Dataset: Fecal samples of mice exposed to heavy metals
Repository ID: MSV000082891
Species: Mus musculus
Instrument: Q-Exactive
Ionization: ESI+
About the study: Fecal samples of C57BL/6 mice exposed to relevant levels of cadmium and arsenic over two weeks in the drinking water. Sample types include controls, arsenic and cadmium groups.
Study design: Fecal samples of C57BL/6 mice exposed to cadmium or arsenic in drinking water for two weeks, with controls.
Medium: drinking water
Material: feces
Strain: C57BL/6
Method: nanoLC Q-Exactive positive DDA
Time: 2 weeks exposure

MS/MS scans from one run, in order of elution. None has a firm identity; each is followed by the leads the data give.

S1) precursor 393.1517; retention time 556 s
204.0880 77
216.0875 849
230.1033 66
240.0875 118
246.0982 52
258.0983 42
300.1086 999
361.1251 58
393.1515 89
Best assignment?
Tentatively COC(=O)NC(C(=O)OC)C(O)Cc1c(C)nc2n(C)c3nc[nH]c3c(=O)n12 (C16H20N6O6, [M+H]+). Class: Carboxylic acids and derivatives.
Structure candidates for C16H20N6O6 [M+H]+, most likely first: COC(=O)NC(C(=O)OC)C(O)Cc1c(C)nc2n(C)c3nc[nH]c3c(=O)n12: 67%; COC(=O)NC(CC(O)c1c(C)nc2n(C)c3nc[nH]c3c(=O)n12)C(=O)OC (in silico): 3%; not listed: 30%
Peak assignments: 216.0875 C9H14NO5+; 240.0875 C11H14NO5+; 300.1086 C14H14N5O3+; 361.1251 C15H17N6O5+; 393.1515 C16H21N6O6+ precursor

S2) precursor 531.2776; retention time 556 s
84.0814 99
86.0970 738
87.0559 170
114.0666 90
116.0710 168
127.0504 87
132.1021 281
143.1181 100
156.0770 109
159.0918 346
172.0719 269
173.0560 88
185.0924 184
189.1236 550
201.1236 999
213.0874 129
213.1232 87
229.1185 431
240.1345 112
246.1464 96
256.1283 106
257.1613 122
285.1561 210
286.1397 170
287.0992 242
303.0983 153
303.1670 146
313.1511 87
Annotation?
Tentative composition C22H39N6O9+.
Structure candidates for C22H38N6O9 [M+H]+, most likely first: CCC(C)C(N)C(=O)NC(CC(=O)O)C(=O)NC(CC(N)=O)C(=O)NCC(=O)NC(C(=O)O)C(C)CC (in silico): 8%; CC(C)CC(NC(=O)C(CC(N)=O)NC(=O)CNC(=O)C(CCC(=O)O)NC(=O)C(N)C(C)C)C(=O)O: 4%; CCC(C)C(NC(=O)C(CC(=O)O)NC(=O)CNC(=O)CN)C(=O)NCC(=O)NC(CC(C)C)C(=O)O (in silico): 3%; not listed: 85%
Peak assignments: 84.0814 C5H10N+; 86.0970 C5H12N+; 87.0559 C3H7N2O+; 114.0666 C4H8N3O+; 116.0710 C5H10NO2+; 127.0504 C5H7N2O2+; 132.1021 C6H14NO2+; 143.1181 C7H15N2O+; 156.0770 C6H10N3O2+; 159.0918 C10H11N2+; 172.0719 C6H10N3O3+; 173.0560 C6H9N2O4+; 185.0924 C8H13N2O3+; 189.1236 C8H17N2O3+; 201.1236 C9H17N2O3+; 213.0874 C9H13N2O4+; 229.1185 C10H17N2O4+; 240.1345 C11H18N3O3+; 246.1464 C10H20N3O4+; 257.1613 C11H21N4O3+; 287.0992 C10H15N4O6+; 303.1670 C12H23N4O5+

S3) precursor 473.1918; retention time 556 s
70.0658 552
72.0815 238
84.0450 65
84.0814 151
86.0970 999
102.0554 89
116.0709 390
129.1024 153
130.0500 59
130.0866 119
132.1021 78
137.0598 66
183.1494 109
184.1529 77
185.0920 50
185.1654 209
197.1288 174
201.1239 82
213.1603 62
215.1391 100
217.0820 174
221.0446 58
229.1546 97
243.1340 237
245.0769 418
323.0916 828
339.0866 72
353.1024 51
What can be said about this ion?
Small ions: 130.0500 C5H8NO3+, 116.0709 C5H10NO2+, 102.0554 C4H8NO2+, 86.0970 C5H12N+, 84.0814 C5H10N+, 84.0450 C4H6NO+, 72.0815 C4H10N+, 70.0658 C4H8N+. Possible markers: 86.0970 (leucine or isoleucine immonium), 84.0814 (lysine or pipecolate immonium), 70.0658 (proline immonium). Formula candidates: C24H29N2O8+ (score 0.23, explains 97%). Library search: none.

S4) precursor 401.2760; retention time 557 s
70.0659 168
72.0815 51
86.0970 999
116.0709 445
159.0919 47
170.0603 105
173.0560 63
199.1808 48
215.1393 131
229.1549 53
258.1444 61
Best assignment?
C19H37N4O5+; most likely C19H36N4O5 as [M+H]+. No structure assigned. This scan alone may not settle the call.
Peak assignments: 70.0659 C4H8N+; 72.0815 C4H10N+; 86.0970 C5H12N+; 116.0709 C5H10NO2+; 159.0919 C10H11N2+; 170.0603 C11H8NO+; 173.0560 C6H9N2O4+; 199.1808 C11H23N2O+; 215.1393 C10H19N2O3+; 229.1549 C11H21N2O3+; 258.1444 C11H20N3O4+

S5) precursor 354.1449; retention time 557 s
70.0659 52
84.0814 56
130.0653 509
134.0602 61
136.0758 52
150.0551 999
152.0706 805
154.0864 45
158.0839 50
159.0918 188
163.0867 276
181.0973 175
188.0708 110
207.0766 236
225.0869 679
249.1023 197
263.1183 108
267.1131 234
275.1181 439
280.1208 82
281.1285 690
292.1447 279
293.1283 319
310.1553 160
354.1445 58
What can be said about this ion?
Tentatively Cc1ncc(CO)c(C2NC(C(=O)O)Cc3c2[nH]c2ccccc32)c1O (C19H19N3O4, [M+H]+).
Structure candidates for C19H19N3O4 [M+H]+, most likely first: Cc1ncc(CO)c(C2NC(C(=O)O)Cc3c2[nH]c2ccccc32)c1O: 51%; not listed: 49%
Peak assignments: 70.0659 C4H8N+; 84.0814 C5H10N+; 130.0653 C9H8N+; 134.0602 C8H8NO+; 136.0758 C8H10NO+; 150.0551 C8H8NO2+; 152.0706 C8H10NO2+; 154.0864 C8H12NO2+; 159.0918 C10H11N2+; 163.0867 C9H11N2O+; 181.0973 C9H13N2O2+; 188.0708 C11H10NO2+; 207.0766 C10H11N2O3+; 225.0869 C10H13N2O4+; 249.1023 C16H13N2O+; 263.1183 C17H15N2O+; 267.1131 C16H15N2O2+; 275.1181 C18H15N2O+; 281.1285 C17H17N2O2+; 292.1447 C18H18N3O+; 293.1283 C18H17N2O2+; 310.1553 C18H20N3O2+; 354.1445 C19H20N3O4+ precursor

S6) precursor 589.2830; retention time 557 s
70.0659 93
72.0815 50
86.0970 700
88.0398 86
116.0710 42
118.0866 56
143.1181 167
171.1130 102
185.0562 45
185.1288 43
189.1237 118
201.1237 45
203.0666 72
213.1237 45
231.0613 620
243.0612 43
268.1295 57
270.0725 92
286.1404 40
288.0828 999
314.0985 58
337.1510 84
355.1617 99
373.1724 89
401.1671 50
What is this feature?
Small ions: 118.0866 C5H12NO2+, 88.0398 C3H6NO2+, 86.0970 C5H12N+, 70.0659 C4H8N+. Possible markers: 86.0970 (leucine or isoleucine immonium). No formula scored well. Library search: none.

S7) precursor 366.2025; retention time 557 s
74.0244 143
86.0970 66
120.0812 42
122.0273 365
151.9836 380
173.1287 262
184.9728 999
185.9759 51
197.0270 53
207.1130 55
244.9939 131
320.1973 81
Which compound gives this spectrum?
The ion is C18H28N3O5+. Much of the strong signal is not assigned to this ion.

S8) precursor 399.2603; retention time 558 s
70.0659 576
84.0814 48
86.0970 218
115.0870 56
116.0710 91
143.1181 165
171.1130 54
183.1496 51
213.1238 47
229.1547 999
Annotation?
Tentatively CCC(C)C(NC(=O)C1CCCN1C(=O)C(NC(=O)C(C)N)C(C)C)C(=O)O or a related isomer (C19H34N4O5, [M+H]+).
Structure candidates for C19H34N4O5 [M+H]+, most likely first: CCC(C)C(NC(=O)C1CCCN1C(=O)C(NC(=O)C(C)N)C(C)C)C(=O)O: 36%; CC(C)CC(NC(=O)C1CCCN1C(=O)C(NC(=O)C(C)N)C(C)C)C(=O)O (in silico): 3%; not listed: 61%
Peak assignments: 70.0659 C4H8N+; 84.0814 C5H10N+; 86.0970 C5H12N+; 115.0870 C5H11N2O+; 116.0710 C5H10NO2+; 143.1181 C7H15N2O+; 171.1130 C8H15N2O2+; 183.1496 C10H19N2O+; 213.1238 C10H17N2O3+; 229.1547 C11H21N2O3+
